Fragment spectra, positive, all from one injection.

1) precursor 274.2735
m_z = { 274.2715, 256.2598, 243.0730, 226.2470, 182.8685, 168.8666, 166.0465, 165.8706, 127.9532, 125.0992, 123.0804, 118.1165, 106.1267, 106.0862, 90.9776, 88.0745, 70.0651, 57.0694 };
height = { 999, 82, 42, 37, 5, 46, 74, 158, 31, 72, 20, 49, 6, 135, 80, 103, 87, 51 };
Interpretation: Low-mass fragments fit 106.0862 C4H12NO2+, 70.0651 C4H8N+, 57.0694 C4H9+.

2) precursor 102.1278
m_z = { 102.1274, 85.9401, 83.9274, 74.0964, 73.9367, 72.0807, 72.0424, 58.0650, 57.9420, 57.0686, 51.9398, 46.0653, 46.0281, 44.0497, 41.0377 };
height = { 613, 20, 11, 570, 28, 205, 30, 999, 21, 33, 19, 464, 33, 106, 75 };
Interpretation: Likely Triethylamine, CCN(CC)CC (C6H15N, [M+H]+). Class: Organonitrogen compounds.
Annotated peaks: 41.0377 C3H5+ (loss of C3H11N) | 44.0497 C2H6N+ (loss of C4H10) | 46.0653 C2H8N+ (loss of C4H8) | 58.0650 C3H8N+ (loss of C3H8) | 72.0807 C4H10N+ (loss of C2H6) | 74.0964 C4H12N+ (loss of C2H4) | 102.1274 precursor
Possible structures for C6H15N [M+H]+ (probability): Triethylamine, CCN(CC)CC, p=0.80 | other, p=0.20

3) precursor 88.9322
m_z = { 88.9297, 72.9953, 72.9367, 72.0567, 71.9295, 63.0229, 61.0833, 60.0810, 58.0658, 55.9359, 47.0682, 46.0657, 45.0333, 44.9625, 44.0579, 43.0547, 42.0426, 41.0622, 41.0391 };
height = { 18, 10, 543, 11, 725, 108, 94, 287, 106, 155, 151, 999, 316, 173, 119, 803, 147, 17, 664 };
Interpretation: Reads as iron adduct ion (FeHO2+).

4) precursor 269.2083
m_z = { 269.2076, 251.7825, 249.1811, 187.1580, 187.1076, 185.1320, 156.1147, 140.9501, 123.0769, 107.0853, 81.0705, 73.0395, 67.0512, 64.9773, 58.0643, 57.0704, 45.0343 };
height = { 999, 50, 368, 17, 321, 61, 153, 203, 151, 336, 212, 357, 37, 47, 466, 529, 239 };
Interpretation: Low-mass fragments fit 57.0704 C4H9+.

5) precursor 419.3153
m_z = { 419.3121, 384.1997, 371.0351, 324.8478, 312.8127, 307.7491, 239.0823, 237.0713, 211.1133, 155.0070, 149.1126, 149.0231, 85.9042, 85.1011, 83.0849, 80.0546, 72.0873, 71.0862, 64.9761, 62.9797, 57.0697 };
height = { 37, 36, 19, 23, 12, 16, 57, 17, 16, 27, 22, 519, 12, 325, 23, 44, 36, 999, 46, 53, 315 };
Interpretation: Tentative composition C26H43O4+. The call may need more than this one scan.
Annotated peaks: 57.0697 C4H9+ | 71.0862 C5H11+ | 85.1011 C6H13+ | 149.0231 C8H5O3+ | 419.3121 precursor

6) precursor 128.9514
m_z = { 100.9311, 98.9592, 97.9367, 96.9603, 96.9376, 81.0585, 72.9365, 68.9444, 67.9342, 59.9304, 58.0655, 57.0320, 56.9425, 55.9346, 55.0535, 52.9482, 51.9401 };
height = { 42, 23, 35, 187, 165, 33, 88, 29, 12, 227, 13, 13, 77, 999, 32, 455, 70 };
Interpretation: Reads as inorganic or metal-containing ion.

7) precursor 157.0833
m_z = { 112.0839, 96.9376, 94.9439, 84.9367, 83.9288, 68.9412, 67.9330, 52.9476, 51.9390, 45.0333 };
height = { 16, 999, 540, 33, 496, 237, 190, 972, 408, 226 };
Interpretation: Reads as inorganic or metal-containing ion.

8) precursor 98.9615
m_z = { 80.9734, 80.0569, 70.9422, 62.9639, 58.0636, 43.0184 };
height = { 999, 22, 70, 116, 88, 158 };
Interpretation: Reads as inorganic or metal-containing ion.

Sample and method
Species: Homo sapiens
Mass spectrometer: 6545 Q-TOF LC/MS
Dataset: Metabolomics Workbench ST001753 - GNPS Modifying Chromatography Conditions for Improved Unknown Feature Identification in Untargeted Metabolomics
